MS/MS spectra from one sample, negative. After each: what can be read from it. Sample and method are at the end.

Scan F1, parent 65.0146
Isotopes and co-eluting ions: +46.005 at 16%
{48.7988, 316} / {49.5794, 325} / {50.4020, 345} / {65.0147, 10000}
Ion formula probably C3HN2-. A better scan would help confirm this. RT = 1056 s Energy setting: 77.

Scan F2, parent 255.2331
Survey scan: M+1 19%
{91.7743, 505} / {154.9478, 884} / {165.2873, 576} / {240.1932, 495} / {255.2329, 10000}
The ion is C16H31O2-. A better scan would help confirm this. RT = 1055 s Energy setting: 77.

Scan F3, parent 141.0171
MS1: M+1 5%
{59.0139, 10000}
Ion formula probably C4H6NaO4-. This ion alone may not settle the call. RT = 1055 s Energy setting: 77.

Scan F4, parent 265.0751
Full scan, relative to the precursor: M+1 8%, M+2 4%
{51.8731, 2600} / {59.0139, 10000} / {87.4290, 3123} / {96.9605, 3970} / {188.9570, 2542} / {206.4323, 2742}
Fragment formulas: 96.9605 HO4S-, 59.0139 C2H3O2-. Ion formula probably C10H17O6S-. RT = 1053 s Energy setting: 77.

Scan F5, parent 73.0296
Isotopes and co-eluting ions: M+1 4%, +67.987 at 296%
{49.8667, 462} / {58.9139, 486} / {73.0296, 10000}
Ion formula probably C3H5O2-. A better scan would help confirm this. RT = 1057 s Energy setting: 77.

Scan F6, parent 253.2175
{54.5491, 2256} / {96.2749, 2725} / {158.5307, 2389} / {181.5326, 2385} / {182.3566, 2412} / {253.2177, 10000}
The ion is C16H29O2-. A better scan would help confirm this. Some main peaks are unassigned, so the spectrum may be mixed. The spectrum may be mixed. RT = 1052 s Energy setting: 77.

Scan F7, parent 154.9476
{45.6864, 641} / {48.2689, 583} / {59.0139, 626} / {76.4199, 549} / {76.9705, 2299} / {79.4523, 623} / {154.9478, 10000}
The ion is C2H3O4S2-. A better scan would help confirm this. The spectrum may be mixed. RT = 1057 s Energy setting: 77.

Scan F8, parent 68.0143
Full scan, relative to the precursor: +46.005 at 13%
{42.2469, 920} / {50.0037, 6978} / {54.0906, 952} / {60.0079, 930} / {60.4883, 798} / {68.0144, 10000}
Losses from the precursor: H2O to 50.0037. Likely formula C3H3NO ([M-H]-, ion C3H2NO-). RT = 1055 s Energy setting: 77.

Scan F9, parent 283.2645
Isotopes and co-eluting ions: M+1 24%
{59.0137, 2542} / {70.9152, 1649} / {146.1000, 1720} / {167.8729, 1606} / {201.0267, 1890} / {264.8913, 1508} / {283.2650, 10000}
Likely formula C18H36O2 ([M-H]-, ion C18H35O2-). RT = 1056 s Energy setting: 77.

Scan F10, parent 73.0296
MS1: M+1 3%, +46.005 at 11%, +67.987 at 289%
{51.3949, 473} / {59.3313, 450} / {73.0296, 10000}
Ion formula probably C3H5O2-. A better scan would help confirm this. RT = 1053 s Energy setting: 77.

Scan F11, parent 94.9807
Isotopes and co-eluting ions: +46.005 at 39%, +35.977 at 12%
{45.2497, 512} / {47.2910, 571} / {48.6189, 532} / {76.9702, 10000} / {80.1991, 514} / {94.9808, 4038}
Losses from the precursor: H2O to 76.9702. The ion is CH3O3S-. A better scan would help confirm this. RT = 1054 s Energy setting: 77.
Candidates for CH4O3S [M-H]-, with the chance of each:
- C=S(=O)(O)O: 7%
- Methanesulfonic acid, CS(=O)(=O)O: 4%
- other: 89%

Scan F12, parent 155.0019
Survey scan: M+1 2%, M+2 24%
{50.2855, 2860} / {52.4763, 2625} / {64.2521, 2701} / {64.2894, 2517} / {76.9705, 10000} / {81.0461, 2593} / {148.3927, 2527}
Ion formula probably C3H7O5S-. A better scan would help confirm this. RT = 1055 s Energy setting: 77.

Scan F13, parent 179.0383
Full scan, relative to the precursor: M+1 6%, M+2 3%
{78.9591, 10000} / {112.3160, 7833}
Likely inorganic or metal-containing ion. A better scan would help confirm this. RT = 1055 s Energy setting: 77.

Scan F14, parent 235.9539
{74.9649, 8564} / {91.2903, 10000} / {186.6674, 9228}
Likely inorganic or metal-containing ion. A better scan would help confirm this. RT = 1054 s Energy setting: 77.

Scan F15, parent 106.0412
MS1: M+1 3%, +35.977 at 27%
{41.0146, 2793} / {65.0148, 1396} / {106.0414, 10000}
Likely formula C5H5N3 ([M-H]-, ion C5H4N3-). RT = 1053 s Energy setting: 77.
Candidates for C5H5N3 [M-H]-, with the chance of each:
- 5-ethynyl-1H-imidazol-2-amine, C#Cc1cnc(N)[nH]1: 10%
- CC(CC#N)=NC#N (in silico): 4%
- other: 86%

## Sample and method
Acquired on: Thermo Orbitrap Exploris 240
Run type: pooled QC
Sample metadata: material: Bacterial cells
Project: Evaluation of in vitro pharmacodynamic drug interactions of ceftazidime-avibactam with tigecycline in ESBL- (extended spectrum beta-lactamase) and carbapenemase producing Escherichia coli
